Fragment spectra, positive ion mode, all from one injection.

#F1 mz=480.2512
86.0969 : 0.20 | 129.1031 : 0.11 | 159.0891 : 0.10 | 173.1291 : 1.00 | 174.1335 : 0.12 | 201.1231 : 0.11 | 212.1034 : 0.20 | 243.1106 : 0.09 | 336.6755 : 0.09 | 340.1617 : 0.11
Fragments with one fitting formula: 173.1291 C8H17N2O2+, 129.1031 C6H13N2O+, 86.0969 C5H12N+. tR 3.0 min.

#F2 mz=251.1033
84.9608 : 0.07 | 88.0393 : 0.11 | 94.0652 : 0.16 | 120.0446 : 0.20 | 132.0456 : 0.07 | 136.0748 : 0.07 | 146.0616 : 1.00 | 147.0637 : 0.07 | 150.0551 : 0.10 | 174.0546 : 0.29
Composition C12H15N2O4+; not identified further. This scan alone may not settle the call. Some main peaks are unassigned, so the spectrum may be mixed. tR 3.0 min.

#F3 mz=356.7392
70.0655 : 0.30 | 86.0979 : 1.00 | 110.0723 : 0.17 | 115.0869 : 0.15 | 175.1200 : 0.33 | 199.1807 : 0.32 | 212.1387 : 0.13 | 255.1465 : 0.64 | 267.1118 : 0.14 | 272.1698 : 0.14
Fragments with one fitting formula: 115.0869 C5H11N2O+, 70.0655 C4H8N+. tR 3.2 min.

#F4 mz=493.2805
120.0591 : 0.10 | 155.1179 : 0.22 C8H15N2O+ | 214.1912 : 0.12 C11H24N3O+ | 229.2023 : 0.17 C11H25N4O+ | 251.0696 : 0.19 C14H9N3O2+• | 265.0874 : 0.76 C17H13O3+ | 266.0906 : 0.17 | 450.2390 : 0.10 C26H32N3O4+ | 464.2526 : 0.13 | 493.2800 : 1.00 C28H37N4O4+ (precursor)
Tentatively O=C1CC2NCCCNCCCCN(CCCN1)C(=O)C1c3c(cccc32)OC1c1ccc(O)cc1 or a related isomer (C28H36N4O4, [M+H]+). (p = 0.51). tR 3.2 min.
Chance of each structure for C28H36N4O4 [M+H]+: O=C1C2c3cc(ccc3OC2c2ccc(O)cc2)C2CC(O)=NCCCN1CCCCNCCCN2 0.27; O=C1CC2NCCCNCCCCN(CCCN1)C(=O)C=Cc1ccc(O)c(c1)Oc1ccc2cc1 0.15; O=C1CC2NCCCNCCCCN(CCCN1)C(=O)C1c3c(cccc32)OC1c1ccc(O)cc1 0.14; something else 0.44

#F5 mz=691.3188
120.0804 : 0.31 C8H10N+ | 147.0938 : 0.13 | 175.0877 : 0.46 C10H11N2O+ | 219.1338 : 0.14 C9H19N2O4+ | 222.0790 : 0.17 C14H10N2O+• | 264.1063 : 0.13 | 283.1458 : 0.46 C17H19N2O2+ | 292.0947 : 0.18 C13H14N3O5+ | 309.1231 : 1.00 | 310.1247 : 0.24
Tentative composition C33H47N4O12+. (p = 0.71). tR 3.3 min.

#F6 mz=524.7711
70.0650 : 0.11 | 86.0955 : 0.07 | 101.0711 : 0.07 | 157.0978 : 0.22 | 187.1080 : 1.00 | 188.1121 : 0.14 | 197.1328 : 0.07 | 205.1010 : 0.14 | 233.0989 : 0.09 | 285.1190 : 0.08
Fragments with one fitting formula: 157.0978 C7H13N2O2+, 101.0711 C4H9N2O+, 70.0650 C4H8N+. tR 3.6 min.

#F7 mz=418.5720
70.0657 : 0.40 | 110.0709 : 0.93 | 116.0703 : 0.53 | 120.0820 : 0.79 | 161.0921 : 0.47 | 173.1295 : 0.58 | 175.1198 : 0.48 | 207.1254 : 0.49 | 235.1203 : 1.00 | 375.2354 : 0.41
Fragments with one fitting formula: 173.1295 C8H17N2O2+, 161.0921 C6H13N2O3+, 70.0657 C4H8N+. tR 3.6 min.

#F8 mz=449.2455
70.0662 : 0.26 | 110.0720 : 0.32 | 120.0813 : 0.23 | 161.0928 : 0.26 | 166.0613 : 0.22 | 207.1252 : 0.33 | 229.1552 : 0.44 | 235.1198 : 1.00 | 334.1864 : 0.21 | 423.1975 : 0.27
Probably not a sample metabolite as such: magnesium adduct ion, MgC17H37N4O8+. (p = 0.81). tR 3.7 min.

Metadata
Organism or sample type: Acinonyx jubatus
Mass spectrometer: maXis
Preparation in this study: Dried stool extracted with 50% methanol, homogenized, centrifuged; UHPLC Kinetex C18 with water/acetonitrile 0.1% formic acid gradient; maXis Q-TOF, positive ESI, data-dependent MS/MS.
Sample: treatment: pre-transition diet; health: healthy; material: feces
Data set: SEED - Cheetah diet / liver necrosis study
